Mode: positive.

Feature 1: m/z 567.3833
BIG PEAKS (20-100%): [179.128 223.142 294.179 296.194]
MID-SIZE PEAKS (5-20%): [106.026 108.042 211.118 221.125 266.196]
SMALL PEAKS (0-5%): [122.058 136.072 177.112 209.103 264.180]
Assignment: Candidate ion formulas, none certain: C27H55N2O10+ (score 0.22, explains 96%). Elutes at 9.1 min.

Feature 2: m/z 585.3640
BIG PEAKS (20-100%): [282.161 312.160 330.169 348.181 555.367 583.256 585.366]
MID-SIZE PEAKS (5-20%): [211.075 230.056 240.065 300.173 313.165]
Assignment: Candidate ion formulas, none certain: C30H54N2O7P+ (score 0.10, explains 91%). Elutes at 9.3 min.

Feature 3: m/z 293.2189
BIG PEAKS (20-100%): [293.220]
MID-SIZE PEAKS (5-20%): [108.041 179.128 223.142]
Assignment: Assigned ions: 223.142 C10H20N2NaO2+, 108.041 C4H7NNaO+. Best ion formula, uncertain: C15H30N2NaO2+. Elutes at 10.7 min.

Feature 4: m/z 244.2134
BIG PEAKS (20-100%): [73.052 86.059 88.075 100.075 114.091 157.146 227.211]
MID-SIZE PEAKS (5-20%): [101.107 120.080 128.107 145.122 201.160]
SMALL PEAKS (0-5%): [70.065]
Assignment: Fragments with one fitting formula: 101.107 C5H13N2+. Elutes at 10.7 min.

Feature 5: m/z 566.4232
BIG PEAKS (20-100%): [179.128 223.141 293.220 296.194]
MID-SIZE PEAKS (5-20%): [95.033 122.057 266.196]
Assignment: No confident match or formula. Elutes at 10.8 min.

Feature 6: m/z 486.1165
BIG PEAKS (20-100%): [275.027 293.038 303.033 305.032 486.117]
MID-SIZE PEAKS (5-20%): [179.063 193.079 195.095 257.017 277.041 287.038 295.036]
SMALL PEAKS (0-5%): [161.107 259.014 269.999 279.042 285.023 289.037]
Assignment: Candidate ion formulas, none certain: C19H24N3O10S+ (score 0.59, explains 98%). If right, neutral C19H23N3O10S, [M+H]+. Elutes at 18.2 min.

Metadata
Species: Burkholderia cenocepacia
Acquired on: impact II
Strain: K56-2
Medium: LB
Dose: 30 uM
Extract: C18 solid-phase extraction
Time: 24 h
Dataset: Burkholderia trimethoprim SCFM2vsLB
Repository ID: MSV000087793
